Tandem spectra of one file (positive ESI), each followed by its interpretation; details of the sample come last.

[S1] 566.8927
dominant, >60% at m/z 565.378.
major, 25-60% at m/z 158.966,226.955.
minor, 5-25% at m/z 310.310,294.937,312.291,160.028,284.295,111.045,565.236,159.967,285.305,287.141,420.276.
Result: Reads as inorganic or metal-containing ion. Estimated probability 0.80. RT 10.8 min.

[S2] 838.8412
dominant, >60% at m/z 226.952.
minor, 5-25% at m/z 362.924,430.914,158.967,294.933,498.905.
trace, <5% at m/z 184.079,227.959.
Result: Reads as salt cluster ion (C12H8O20F6Na11+). Estimated probability 0.89. RT 12.2 min.

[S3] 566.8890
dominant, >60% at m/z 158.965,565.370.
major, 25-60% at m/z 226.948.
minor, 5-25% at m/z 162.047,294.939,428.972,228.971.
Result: Reads as inorganic or metal-containing ion. Estimated probability 0.80. RT 11.9 min.

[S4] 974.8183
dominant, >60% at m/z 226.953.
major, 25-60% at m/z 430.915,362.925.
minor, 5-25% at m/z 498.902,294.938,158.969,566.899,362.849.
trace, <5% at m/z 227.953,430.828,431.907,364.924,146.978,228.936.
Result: Ion formula probably C63H108NO6+. A better scan would help confirm this. Some main peaks are unassigned, so the spectrum may be mixed. RT 12.3 min.

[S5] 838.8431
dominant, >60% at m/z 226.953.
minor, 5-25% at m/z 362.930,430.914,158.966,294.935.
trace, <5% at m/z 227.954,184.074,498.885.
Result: Reads as salt cluster ion (C12H8O20F6Na11+). Estimated probability 0.89. RT 12.2 min.

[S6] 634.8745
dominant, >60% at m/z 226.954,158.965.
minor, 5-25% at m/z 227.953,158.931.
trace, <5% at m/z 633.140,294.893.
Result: Reads as inorganic or metal-containing ion. Estimated probability 0.80. RT 12.1 min.

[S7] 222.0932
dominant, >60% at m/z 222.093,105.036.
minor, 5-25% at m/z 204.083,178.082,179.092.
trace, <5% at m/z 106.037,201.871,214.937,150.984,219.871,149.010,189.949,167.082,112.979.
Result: Ranked ion formulas (unconfirmed): C12H16NOS+ (score 0.86, explains 42%). The first would be C12H15NOS as [M+H]+. Under C12H16NOS+: fragment formulas: 204.083 C12H14NS+, 105.036 C4H9OS+. Losses from the precursor: H2O to 204.083. RT 12.7 min.

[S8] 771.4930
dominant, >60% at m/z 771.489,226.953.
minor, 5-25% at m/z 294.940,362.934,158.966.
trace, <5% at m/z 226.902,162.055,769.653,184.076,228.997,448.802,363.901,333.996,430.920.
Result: Ion formula probably C43H73NaO8P+. This ion alone may not settle the call. RT 12.0 min.

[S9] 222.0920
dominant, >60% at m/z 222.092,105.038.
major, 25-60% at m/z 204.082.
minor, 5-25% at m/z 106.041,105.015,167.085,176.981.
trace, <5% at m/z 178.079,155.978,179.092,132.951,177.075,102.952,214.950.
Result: Ranked ion formulas (unconfirmed): C12H16NOS+ (score 0.17, explains 38%). Losses from the precursor: H2O to 204.082. RT 12.8 min.

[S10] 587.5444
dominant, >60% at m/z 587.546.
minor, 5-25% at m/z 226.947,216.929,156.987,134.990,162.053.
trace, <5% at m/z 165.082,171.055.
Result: Reads as inorganic or metal-containing ion. A better scan would help confirm this. Estimated probability 0.78. RT 10.6 min.

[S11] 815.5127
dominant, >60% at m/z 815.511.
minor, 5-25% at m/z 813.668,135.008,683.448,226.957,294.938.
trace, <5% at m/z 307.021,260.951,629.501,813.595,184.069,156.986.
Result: Ion formula probably C45H77NaO9P+. This ion alone may not settle the call. RT 11.5 min.

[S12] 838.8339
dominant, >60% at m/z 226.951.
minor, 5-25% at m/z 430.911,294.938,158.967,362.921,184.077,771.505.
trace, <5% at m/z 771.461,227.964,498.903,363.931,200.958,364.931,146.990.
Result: Reads as salt cluster ion (C12H8O20F6Na11+). Estimated probability 0.89. RT 12.2 min.

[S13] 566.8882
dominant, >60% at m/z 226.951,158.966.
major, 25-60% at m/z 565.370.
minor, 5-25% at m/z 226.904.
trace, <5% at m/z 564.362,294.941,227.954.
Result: Reads as salt cluster ion (C8O8F12Na5+). Estimated probability 0.86. RT 12.1 min.

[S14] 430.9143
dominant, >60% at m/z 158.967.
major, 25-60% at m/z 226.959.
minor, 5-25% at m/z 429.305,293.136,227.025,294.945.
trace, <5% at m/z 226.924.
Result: Reads as inorganic or metal-containing ion. A better scan would help confirm this. Estimated probability 0.78. RT 12.1 min.

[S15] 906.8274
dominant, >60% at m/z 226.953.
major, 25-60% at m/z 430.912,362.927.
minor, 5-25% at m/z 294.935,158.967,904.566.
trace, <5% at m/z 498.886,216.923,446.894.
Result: Reads as salt cluster ion (C13H13O26Na14+). A better scan would help confirm this. Estimated probability 0.88. RT 12.2 min.

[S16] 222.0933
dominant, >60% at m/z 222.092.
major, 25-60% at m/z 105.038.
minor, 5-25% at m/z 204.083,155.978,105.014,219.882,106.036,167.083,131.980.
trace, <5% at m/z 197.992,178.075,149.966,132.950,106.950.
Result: Ranked ion formulas (unconfirmed): C12H16NOS+ (score 0.08, explains 21%). Losses from the precursor: H2O to 204.083. RT 12.5 min.

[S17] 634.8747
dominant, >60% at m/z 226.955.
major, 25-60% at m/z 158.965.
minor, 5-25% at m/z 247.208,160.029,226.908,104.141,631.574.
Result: Reads as inorganic or metal-containing ion. A better scan would help confirm this. Estimated probability 0.78. RT 11.4 min.

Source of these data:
Source given for the study: animalia
Mass spectrometer: maXis
Preparation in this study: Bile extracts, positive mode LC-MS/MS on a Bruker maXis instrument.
Material: bile
Method: positive mode LC-MS/MS, maXis
Study: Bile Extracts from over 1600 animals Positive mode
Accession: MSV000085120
